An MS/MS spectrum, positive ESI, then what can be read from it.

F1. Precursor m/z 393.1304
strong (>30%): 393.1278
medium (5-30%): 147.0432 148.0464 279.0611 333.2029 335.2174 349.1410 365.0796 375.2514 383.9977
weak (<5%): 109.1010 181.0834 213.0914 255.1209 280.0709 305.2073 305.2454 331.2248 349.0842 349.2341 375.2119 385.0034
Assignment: Losses from the precursor: CO2 to 349.1410. Small ions: 109.1010 C8H13+. RT 8.2 min.

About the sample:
Source given for the study: environmental samples
Acquired on: LTQ Orbitrap Elite
Material: sea spray aerosol on filter
Title: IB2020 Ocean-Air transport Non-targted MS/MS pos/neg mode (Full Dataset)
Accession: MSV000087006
